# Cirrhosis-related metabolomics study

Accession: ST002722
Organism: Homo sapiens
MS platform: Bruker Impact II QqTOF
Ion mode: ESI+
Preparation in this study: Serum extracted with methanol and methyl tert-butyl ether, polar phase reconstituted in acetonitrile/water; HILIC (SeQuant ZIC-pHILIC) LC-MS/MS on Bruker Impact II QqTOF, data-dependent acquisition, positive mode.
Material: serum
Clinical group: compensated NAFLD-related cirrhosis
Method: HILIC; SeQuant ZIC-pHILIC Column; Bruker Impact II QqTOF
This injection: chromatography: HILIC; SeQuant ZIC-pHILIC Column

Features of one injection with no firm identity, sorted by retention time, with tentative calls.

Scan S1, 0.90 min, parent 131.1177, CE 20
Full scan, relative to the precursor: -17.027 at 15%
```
- 86.0966 <1000> C5H12N+
- 89.0714 <281> C3H9N2O+
```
Ion C6H15N2O+, likely [M+H]+ of C6H14N2O; structure open. A better scan would help confirm this.

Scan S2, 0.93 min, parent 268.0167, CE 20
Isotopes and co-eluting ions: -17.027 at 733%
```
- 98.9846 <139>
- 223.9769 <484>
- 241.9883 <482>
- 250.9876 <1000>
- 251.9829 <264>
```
Reads as inorganic or metal-containing ion.

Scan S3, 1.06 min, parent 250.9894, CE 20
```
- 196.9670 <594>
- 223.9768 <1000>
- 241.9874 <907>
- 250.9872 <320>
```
Reads as inorganic or metal-containing ion.

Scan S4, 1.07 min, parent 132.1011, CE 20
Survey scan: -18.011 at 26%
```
- 86.0967 <1000> C5H12N+
- 89.0704 <253>
```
Ion C6H14NO2+, likely [M+H]+ of C6H13NO2; structure open. Likely class: Carboxylic acids and derivatives.
Candidates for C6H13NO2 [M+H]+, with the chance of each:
  Leucine, CC(C)CC(N)C(=O)O 13%
  Isoleucine, CCC(C)C(N)C(=O)O 7%
  not listed 80%

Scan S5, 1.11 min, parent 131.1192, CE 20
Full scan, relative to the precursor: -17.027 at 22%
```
- 86.0964 <1000> C5H12N+
- 89.0707 <262> C3H9N2O+
```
Ion C6H15N2O+, likely [M+H]+ of C6H14N2O; structure open. A better scan would help confirm this.

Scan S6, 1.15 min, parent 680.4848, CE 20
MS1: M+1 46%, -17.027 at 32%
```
- 607.3931 <308> C38H56O4P+
- 608.3927 <101> C37H55NO4P+
- 663.4534 <1000> C42H64O4P+
- 664.4557 <403>
- 665.4650 <120>
```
Best ion formula, uncertain: C42H67NO4P+.

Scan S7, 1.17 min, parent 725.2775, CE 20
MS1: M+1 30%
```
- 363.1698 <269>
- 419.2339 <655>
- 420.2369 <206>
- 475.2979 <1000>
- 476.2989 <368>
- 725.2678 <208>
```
Candidate ion formulas, none certain: C33H45N2O16+ (100% of fragment height). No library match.

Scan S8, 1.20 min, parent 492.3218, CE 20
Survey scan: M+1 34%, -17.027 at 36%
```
- 109.0771 <10>
- 307.1087 <72> C16H20O4P+
- 308.1107 <19>
- 363.1722 <767> C20H28O4P+
- 364.1756 <165>
- 365.1768 <31>
- 419.2354 <577> C24H36O4P+
- 420.2378 <153>
- 421.2415 <18>
- 475.2976 <1000> C28H44O4P+
- 476.3023 <317>
- 477.3048 <60>
- 492.3230 <30> precursor
```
[M+NH4]+ of C28H43O4P, probably bis(2,4-ditert-butylphenyl) hydrogen phosphate, CC(C)(C)c1ccc(OP(=O)(O)Oc2ccc(C(C)(C)C)cc2C(C)(C)C)c(C(C)(C)C)c1.
Candidates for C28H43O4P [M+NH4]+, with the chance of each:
  bis(2,4-ditert-butylphenyl) hydrogen phosphate, CC(C)(C)c1ccc(OP(=O)(O)Oc2ccc(C(C)(C)C)cc2C(C)(C)C)c(C(C)(C)C)c1 71%
  not listed 29%

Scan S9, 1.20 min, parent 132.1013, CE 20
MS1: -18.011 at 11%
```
- 86.0965 <1000> C5H12N+
- 89.0719 <259>
```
Ion C6H14NO2+, likely [M+H]+ of C6H13NO2; structure open.
Candidates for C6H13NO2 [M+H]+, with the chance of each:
  Leucine, CC(C)CC(N)C(=O)O 13%
  Isoleucine, CCC(C)C(N)C(=O)O 7%
  not listed 80%

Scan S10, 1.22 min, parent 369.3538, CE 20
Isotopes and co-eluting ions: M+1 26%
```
- 81.0689 <235> C6H9+
- 109.1012 <266> C8H13+
- 135.1162 <196> C10H15+
- 147.1174 <321> C11H15+
- 161.1342 <212> C12H17+
- 369.3520 <1000> precursor
```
Best ion formula, uncertain: C27H45+. Likely class: Steroids and steroid derivatives.

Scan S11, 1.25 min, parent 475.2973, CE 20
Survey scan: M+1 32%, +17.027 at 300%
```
- 307.1091 <418> C16H20O4P+
- 363.1720 <1000> C20H28O4P+
- 364.1764 <235>
- 419.2344 <537> C24H36O4P+
- 420.2366 <208>
- 475.2993 <599> precursor
```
[M+H]+ of C28H43O4P; best candidate, uncertain: bis(2,4-ditert-butylphenyl) hydrogen phosphate, CC(C)(C)c1ccc(OP(=O)(O)Oc2ccc(C(C)(C)C)cc2C(C)(C)C)c(C(C)(C)C)c1. Likely class: Organic phosphoric acids and derivatives.
Candidates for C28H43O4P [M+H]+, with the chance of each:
  bis(2,4-ditert-butylphenyl) hydrogen phosphate, CC(C)(C)c1ccc(OP(=O)(O)Oc2ccc(C(C)(C)C)cc2C(C)(C)C)c(C(C)(C)C)c1 56%
  not listed 44%

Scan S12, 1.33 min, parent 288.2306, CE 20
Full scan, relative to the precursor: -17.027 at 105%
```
- 253.1945 <1000> C19H25+
- 271.2027 <827>
```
Ion formula C19H30NO+; adduct and structure open.

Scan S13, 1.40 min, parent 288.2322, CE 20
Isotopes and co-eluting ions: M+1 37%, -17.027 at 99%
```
- 253.1943 <1000> C19H25+
- 271.2051 <612> C19H27O+
```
Ion formula C19H30NO+; adduct and structure open.

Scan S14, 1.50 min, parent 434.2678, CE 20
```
- 119.0862 <1000> C9H11+
- 135.0813 <393> C9H11O+
- 155.0113 <461> C3H8O5P+
- 415.2132 <236>
- 419.2546 <179>
```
Best ion formula, uncertain: C21H41NO6P+. This ion alone may not settle the call.

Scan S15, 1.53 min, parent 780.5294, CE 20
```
- 520.5087 <503> C34H66NO2+
- 680.5427 <240> C40H74NO7+
- 682.5634 <1000> C40H76NO7+
- 683.5711 <481>
- 700.5696 <358> C40H78NO8+
```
Ion C40H78NO11S+, likely [M+H]+ of C40H77NO11S; structure open. Likely class: Sphingolipids.

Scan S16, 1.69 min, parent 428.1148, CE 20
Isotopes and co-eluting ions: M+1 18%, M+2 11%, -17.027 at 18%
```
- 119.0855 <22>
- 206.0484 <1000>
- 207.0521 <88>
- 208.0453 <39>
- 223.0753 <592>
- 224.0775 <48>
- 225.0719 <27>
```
Candidate ion formulas, none certain: C17H22N3O8S+ (100% of fragment height); C13H22N3O13+ (100% of fragment height). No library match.

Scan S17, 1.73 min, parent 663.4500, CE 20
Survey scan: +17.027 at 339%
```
- 607.3956 <458> C38H56O4P+
- 608.3896 <237>
- 663.4540 <1000> precursor
```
Likely Tris(2,4-di-tert-butylphenyl)phosphate, CC(C)(C)c1ccc(OP(=O)(Oc2ccc(C(C)(C)C)cc2C(C)(C)C)Oc2ccc(C(C)(C)C)cc2C(C)(C)C)c(C(C)(C)C)c1 or a close isomer (C42H63O4P, [M+H]+). A better scan would help confirm this.
Candidates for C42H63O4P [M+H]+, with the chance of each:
  Tris(2,4-di-tert-butylphenyl)phosphate, CC(C)(C)c1ccc(OP(=O)(Oc2ccc(C(C)(C)C)cc2C(C)(C)C)Oc2ccc(C(C)(C)C)cc2C(C)(C)C)c(C(C)(C)C)c1 42%
  tris[3,5-di(butan-2-yl)phenyl] phosphate, CCC(C)c1cc(OP(=O)(Oc2cc(C(C)CC)cc(C(C)CC)c2)Oc2cc(C(C)CC)cc(C(C)CC)c2)cc(C(C)CC)c1 7%
  tris(2,6-ditert-butylphenyl) phosphate, CC(C)(C)c1cccc(C(C)(C)C)c1OP(=O)(Oc1c(C(C)(C)C)cccc1C(C)(C)C)Oc1c(C(C)(C)C)cccc1C(C)(C)C 5%
  CC(C)(C)c1cc(OP(=O)(Oc2ccc(C(C)(C)C)cc2C(C)(C)C)Oc2ccc(C(C)(C)C)cc2C(C)(C)C)cc(C(C)(C)C)c1 3%
  tris(2,5-ditert-butylphenyl) phosphate, CC(C)(C)c1ccc(C(C)(C)C)c(OP(=O)(Oc2cc(C(C)(C)C)ccc2C(C)(C)C)Oc2cc(C(C)(C)C)ccc2C(C)(C)C)c1 3%
  not listed 40%

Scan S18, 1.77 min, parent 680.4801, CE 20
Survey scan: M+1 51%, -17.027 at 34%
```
- 551.3281 <32>
- 552.3320 <16>
- 607.3915 <203> C38H56O4P+
- 608.3966 <82>
- 609.3981 <22>
- 663.4540 <1000> C42H64O4P+
- 664.4583 <573>
- 665.4620 <134>
- 666.4631 <23>
- 680.4781 <29> precursor
```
[M+NH4]+ of C42H63O4P, probably Tris(2,4-di-tert-butylphenyl)phosphate, CC(C)(C)c1ccc(OP(=O)(Oc2ccc(C(C)(C)C)cc2C(C)(C)C)Oc2ccc(C(C)(C)C)cc2C(C)(C)C)c(C(C)(C)C)c1. Likely class: Organic phosphoric acids and derivatives. This ion alone may not settle the call.

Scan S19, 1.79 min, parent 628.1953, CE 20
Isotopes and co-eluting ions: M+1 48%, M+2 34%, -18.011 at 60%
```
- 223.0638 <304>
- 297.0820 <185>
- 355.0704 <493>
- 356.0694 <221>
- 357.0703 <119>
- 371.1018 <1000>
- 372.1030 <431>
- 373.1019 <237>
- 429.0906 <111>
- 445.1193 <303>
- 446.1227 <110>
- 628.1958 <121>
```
Reads as siloxane background ion.

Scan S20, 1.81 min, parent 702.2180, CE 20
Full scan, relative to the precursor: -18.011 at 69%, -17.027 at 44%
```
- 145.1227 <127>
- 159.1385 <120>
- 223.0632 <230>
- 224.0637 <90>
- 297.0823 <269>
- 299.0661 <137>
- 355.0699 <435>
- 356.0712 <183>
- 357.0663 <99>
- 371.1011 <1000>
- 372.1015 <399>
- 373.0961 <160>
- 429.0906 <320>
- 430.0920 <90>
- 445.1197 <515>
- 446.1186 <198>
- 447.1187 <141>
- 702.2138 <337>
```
Reads as siloxane background ion.

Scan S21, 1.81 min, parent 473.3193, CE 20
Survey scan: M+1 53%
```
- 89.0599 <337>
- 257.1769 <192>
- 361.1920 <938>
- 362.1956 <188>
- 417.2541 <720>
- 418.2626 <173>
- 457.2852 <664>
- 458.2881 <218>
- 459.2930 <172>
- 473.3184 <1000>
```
Precursor loses C4H8 to 417.2541. Fragments with one fitting formula: 89.0599 C4H9O2+. Formula: undetermined. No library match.

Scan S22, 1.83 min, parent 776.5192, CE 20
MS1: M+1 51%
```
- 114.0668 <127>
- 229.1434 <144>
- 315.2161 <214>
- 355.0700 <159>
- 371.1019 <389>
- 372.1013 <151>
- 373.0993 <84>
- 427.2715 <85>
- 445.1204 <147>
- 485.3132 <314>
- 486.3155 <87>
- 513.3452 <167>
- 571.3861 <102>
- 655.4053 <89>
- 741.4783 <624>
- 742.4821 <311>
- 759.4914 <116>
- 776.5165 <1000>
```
Precursor loses NH3 to 759.4914, H2O + NH3 to 741.4783. Formula: undetermined. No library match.

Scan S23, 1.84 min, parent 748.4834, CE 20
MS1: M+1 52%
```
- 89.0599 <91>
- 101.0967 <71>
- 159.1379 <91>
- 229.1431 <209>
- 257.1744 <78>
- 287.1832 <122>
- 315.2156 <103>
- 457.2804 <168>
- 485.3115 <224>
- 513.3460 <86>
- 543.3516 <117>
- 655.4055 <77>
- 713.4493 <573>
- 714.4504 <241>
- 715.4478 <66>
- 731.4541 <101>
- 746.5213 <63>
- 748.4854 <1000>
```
Precursor loses NH3 to 731.4541, H2O + NH3 to 713.4493. Fragments with one fitting formula: 89.0599 C4H9O2+. Candidate ion formulas, none certain: C38H70NO13+ (96% of fragment height); C45H66NO8+ (96% of fragment height). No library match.

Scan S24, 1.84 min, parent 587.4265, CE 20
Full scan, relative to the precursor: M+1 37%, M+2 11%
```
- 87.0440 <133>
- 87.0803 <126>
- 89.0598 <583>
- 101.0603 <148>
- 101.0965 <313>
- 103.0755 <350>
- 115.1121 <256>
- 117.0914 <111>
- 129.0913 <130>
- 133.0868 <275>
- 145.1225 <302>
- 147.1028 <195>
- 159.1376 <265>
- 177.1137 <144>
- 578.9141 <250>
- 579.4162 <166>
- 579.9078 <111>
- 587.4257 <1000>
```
Reads as multiply charged ion. This ion alone may not settle the call.

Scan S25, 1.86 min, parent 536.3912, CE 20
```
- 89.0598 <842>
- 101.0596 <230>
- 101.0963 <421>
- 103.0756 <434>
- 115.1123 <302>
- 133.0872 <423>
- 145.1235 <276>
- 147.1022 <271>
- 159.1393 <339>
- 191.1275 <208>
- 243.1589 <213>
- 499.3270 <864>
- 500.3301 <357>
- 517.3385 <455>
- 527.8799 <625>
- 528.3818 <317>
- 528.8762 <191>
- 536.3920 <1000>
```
Reads as multiply charged ion. This ion alone may not settle the call.
